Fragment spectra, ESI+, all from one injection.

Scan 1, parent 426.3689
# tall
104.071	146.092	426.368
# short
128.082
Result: Low-mass fragments fit 128.082 C5H10N3O+, 104.071 C4H10NO2+. Formula: undetermined. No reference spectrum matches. Eluted at 7.4 min.

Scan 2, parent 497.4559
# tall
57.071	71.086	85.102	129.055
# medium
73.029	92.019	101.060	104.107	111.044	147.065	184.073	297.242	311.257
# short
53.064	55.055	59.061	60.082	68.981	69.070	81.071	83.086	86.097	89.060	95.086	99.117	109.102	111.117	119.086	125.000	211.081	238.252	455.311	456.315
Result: Low-mass fragments fit 129.055 C6H9O3+, 111.117 C8H15+, 111.044 C6H7O2+, 104.107 C5H14NO+, 101.060 C5H9O2+, 99.117 C7H15+, 95.086 C7H11+, 89.060 C4H9O2+, 86.097 C5H12N+, 85.102 C6H13+, 83.086 C6H11+, 81.071 C6H9+, 73.029 C3H5O2+, 71.086 C5H11+, 59.061 C2H7N2+, 55.055 C4H7+. Often a marker: 104.107 (choline); isomers are possible. Formula: undetermined. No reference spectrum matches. Eluted at 7.4 min.

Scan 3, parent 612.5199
# tall
139.123
# medium
67.055 [C5H7+]	69.071 [C5H9+]	81.071 [C6H9+]	83.086 [C6H11+]	95.086 [C7H11+]	97.102 [C7H13+]	140.143	279.233 [C18H31O2+]	559.473 [C36H63O4+]	577.482
# short
58.066	59.061	73.029	89.060	92.021	93.070 [C7H9+]	105.070	107.086	109.101 [C8H13+]	116.968	121.101 [C9H13+]	123.117 [C9H15+]	137.133 [C10H17+]	140.126	149.132	195.036	297.243 [C18H33O3+]	391.357 [C26H47O2+]	435.345	594.415
Result: Ion formula probably C36H70NO6+. Eluted at 7.5 min.

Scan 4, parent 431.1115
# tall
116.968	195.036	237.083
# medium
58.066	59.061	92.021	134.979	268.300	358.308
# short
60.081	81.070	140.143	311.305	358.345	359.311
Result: Low-mass fragments fit 140.143 C9H18N+, 60.081 C3H10N+, 59.061 C2H7N2+. Formula: undetermined. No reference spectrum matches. Eluted at 7.4 min.

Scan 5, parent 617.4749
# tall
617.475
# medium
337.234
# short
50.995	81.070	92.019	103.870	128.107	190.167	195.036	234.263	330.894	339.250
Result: Ion formula probably C36H66NaO6+. A better scan would help confirm this. Eluted at 7.4 min.

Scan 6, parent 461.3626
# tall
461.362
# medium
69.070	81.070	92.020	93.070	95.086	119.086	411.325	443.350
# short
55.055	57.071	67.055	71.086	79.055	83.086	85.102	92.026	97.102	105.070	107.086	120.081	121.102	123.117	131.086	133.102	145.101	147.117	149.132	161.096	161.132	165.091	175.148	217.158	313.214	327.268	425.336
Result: Low-mass fragments fit 161.096 C11H13O+, 147.117 C11H15+, 133.102 C10H13+, 131.086 C10H11+, 123.117 C9H15+, 121.102 C9H13+, 120.081 C8H10N+, 119.086 C9H11+, 107.086 C8H11+, 105.070 C8H9+, 97.102 C7H13+, 95.086 C7H11+, 93.070 C7H9+, 85.102 C6H13+, 83.086 C6H11+, 81.070 C6H9+, 79.055 C6H7+, 71.086 C5H11+, 69.070 C5H9+, 67.055 C5H7+, 57.071 C4H9+, 55.055 C4H7+. Often a marker: 120.081 (phenylalanine immonium); isomers are possible. Formula: undetermined. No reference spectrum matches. Eluted at 7.5 min.

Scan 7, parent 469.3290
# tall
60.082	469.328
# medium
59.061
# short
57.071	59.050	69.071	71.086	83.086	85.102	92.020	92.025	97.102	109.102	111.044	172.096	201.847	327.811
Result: Ion formula probably C28H46NaO4+. A better scan would help confirm this. Eluted at 7.5 min.

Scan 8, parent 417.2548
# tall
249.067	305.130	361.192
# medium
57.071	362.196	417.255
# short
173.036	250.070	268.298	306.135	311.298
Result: C25H38O3P+; most likely C25H37O3P as [M+H]+. No structure assigned. Eluted at 7.5 min.

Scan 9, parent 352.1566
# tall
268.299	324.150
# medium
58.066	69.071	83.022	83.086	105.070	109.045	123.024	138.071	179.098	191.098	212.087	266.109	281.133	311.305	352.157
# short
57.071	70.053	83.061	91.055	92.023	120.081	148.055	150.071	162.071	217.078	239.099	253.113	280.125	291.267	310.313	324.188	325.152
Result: Low-mass fragments fit 105.070 C8H9+, 83.086 C6H11+, 83.061 C4H7N2+, 69.071 C5H9+, 58.066 C3H8N+. Formula: undetermined. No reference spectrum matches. Eluted at 7.5 min.

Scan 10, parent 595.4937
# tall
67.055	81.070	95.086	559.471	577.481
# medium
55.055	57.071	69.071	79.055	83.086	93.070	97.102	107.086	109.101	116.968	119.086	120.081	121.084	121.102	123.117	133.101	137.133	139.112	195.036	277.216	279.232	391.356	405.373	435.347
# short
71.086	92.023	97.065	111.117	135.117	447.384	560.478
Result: Low-mass fragments fit 139.112 C9H15O+, 137.133 C10H17+, 135.117 C10H15+, 133.101 C10H13+, 123.117 C9H15+, 121.102 C9H13+, 120.081 C8H10N+, 119.086 C9H11+, 111.117 C8H15+, 109.101 C8H13+, 107.086 C8H11+, 97.102 C7H13+, 97.065 C6H9O+, 95.086 C7H11+, 93.070 C7H9+, 83.086 C6H11+, 81.070 C6H9+, 79.055 C6H7+, 71.086 C5H11+, 69.071 C5H9+, 67.055 C5H7+. Often a marker: 120.081 (phenylalanine immonium); isomers are possible. Formula: undetermined. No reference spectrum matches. Eluted at 7.4 min.

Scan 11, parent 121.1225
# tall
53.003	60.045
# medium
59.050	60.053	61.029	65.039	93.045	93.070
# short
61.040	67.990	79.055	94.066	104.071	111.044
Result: Formula: undetermined. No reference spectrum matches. Eluted at 7.5 min.

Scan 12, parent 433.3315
# tall
57.071 [C4H9+]	71.086 [C5H11+]	85.102 [C6H13+]	149.023 [C8H5O3+]	239.000	358.308	359.310
# medium
89.060	133.086	311.294	393.345	415.253
# short
58.066	83.086 [C6H11+]	92.022	119.085 [C9H11+]	169.106	177.112	178.115	217.018	294.802	332.133	394.281	415.353
Result: C27H45O4+; most likely C27H44O4 as [M+H]+. No structure assigned. Eluted at 7.4 min.

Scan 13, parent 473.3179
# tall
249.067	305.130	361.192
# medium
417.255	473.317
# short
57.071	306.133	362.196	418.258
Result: C29H46O3P+; most likely C29H45O3P as [M+H]+. No structure assigned. Eluted at 7.5 min.

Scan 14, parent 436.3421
# tall
149.023 [C8H5O3+]
# medium
71.086 [C5H11+]	167.034 [C8H7O4+]	436.339 [C26H46NO4+ precursor]
# short
57.071 [C4H9+]	279.159 [C16H23O4+]
Result: C26H46NO4+; most likely C26H42O4 as [M+NH4]+. No structure assigned. Eluted at 7.4 min.
Chance of each structure for C26H42O4 [M+NH4]+: Dinonyl phthalate, CCCCCCCCCOC(=O)c1ccccc1C(=O)OCCCCCCCCC: 11% | Octyl decyl phthalate, CCCCCCCCCCOC(=O)c1ccccc1C(=O)OCCCCCCCC: 5% | 1-O-heptyl 2-O-undecyl benzene-1,2-dicarboxylate, CCCCCCCCCCCOC(=O)c1ccccc1C(=O)OCCCCCCC: 4% | bis(2-ethylheptyl) benzene-1,2-dicarboxylate, CCCCCC(CC)COC(=O)c1ccccc1C(=O)OCC(CC)CCCCC: 3% | other: 77%

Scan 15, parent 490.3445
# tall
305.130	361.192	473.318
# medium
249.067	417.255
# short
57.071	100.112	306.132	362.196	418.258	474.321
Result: Ion formula probably C29H49NO3P+. Eluted at 7.5 min.

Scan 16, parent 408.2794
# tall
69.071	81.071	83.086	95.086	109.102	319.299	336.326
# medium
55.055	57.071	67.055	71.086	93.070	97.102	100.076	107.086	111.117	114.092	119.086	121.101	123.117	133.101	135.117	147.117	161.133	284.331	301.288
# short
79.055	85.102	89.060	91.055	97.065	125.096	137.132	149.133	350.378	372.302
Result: Low-mass fragments fit 161.133 C12H17+, 149.133 C11H17+, 147.117 C11H15+, 135.117 C10H15+, 133.101 C10H13+, 125.096 C8H13O+, 123.117 C9H15+, 121.101 C9H13+, 119.086 C9H11+, 114.092 C6H12NO+, 111.117 C8H15+, 109.102 C8H13+, 107.086 C8H11+, 100.076 C5H10NO+, 97.102 C7H13+, 97.065 C6H9O+, 95.086 C7H11+, 93.070 C7H9+, 91.055 C7H7+, 89.060 C4H9O2+, 85.102 C6H13+, 83.086 C6H11+, 81.071 C6H9+, 79.055 C6H7+, 71.086 C5H11+, 69.071 C5H9+, 57.071 C4H9+. Formula: undetermined. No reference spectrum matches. Eluted at 7.4 min.

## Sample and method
Source: Homo sapiens
Acquired on: Q-Exactive MS
Study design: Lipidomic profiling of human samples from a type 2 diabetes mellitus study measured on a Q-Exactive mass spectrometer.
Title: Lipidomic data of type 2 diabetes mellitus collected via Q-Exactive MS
